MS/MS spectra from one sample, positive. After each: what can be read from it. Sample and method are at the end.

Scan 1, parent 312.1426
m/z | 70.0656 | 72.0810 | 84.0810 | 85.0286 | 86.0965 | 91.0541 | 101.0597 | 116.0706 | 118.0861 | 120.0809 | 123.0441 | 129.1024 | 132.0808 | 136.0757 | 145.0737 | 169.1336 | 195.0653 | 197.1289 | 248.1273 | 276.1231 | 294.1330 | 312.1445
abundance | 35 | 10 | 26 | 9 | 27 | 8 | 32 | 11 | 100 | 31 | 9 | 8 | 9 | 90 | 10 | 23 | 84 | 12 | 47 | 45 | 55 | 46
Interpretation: C15H22NO6+; most likely C15H21NO6 as [M+H]+. No structure assigned. A better scan would help confirm this. RT 43 s.
Fragment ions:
  70.0656 C4H8N+
  72.0810 C4H10N+
  84.0810 C5H10N+
  85.0286 C4H5O2+
  86.0965 C5H12N+
  91.0541 C7H7+
  101.0597 C5H9O2+
  116.0706 C5H10NO2+ loss of C10H12O4
  118.0861 C5H12NO2+ loss of C10H10O4
  120.0809 C8H10N+ loss of C7H12O6
  123.0441 C7H7O2+ loss of C8H15NO4
  132.0808 C9H10N+ loss of C6H12O6
  136.0757 C8H10NO+ loss of C7H12O5
  195.0653 C10H11O4+ loss of C5H11NO2
  248.1273 C14H18NO3+ loss of CH2O2 + H2O
  276.1231 C15H18NO4+ loss of 2 H2O
  294.1330 C15H20NO5+ loss of H2O
  312.1445 precursor

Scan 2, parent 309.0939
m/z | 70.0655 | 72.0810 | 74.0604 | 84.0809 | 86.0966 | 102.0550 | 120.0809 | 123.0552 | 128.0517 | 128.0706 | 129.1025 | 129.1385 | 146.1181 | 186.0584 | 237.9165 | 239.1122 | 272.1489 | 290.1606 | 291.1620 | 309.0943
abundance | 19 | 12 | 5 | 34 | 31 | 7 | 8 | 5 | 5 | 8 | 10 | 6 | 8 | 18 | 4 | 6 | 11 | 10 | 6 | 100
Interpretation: Small ions: 129.1385 C7H17N2+, 128.0706 C6H10NO2+, 123.0552 C6H7N2O+, 102.0550 C4H8NO2+, 86.0966 C5H12N+, 84.0809 C5H10N+, 74.0604 C3H8NO+, 72.0810 C4H10N+, 70.0655 C4H8N+. Commonly read as 86.0966 (leucine or isoleucine immonium), 84.0809 (lysine or pipecolate immonium), 70.0655 (proline immonium), though other structures fit. RT 43 s.

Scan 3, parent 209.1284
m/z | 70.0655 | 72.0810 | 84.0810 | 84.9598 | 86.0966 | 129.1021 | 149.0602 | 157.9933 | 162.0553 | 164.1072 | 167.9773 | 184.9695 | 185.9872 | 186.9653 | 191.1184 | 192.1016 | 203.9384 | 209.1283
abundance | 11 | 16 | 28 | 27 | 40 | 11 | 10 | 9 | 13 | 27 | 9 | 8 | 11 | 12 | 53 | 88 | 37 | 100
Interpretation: The ion is C11H17N2O2+. A better scan would help confirm this. RT 46 s.
Fragment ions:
  70.0655 C4H8N+ loss of C7H9NO2
  72.0810 C4H10N+ loss of C7H7NO2
  84.0810 C5H10N+ loss of C6H7NO2
  86.0966 C5H12N+ loss of C6H5NO2
  129.1021 C6H13N2O+ loss of C5H4O
  149.0602 C9H9O2+ loss of C2H8N2
  164.1072 C10H14NO+ loss of CH3NO
  191.1184 C11H15N2O+ loss of H2O
  192.1016 C11H14NO2+ loss of NH3
  209.1283 precursor

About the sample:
Organism or sample type: Rattus norvegicus
MS platform: maXis
Preparation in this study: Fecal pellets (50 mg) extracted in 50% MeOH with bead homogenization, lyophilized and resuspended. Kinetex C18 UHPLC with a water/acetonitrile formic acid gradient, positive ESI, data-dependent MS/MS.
Material: feces
Method: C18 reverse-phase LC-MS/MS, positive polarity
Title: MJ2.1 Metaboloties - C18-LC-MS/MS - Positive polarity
Tags: MJ2.1 metabolites
Repository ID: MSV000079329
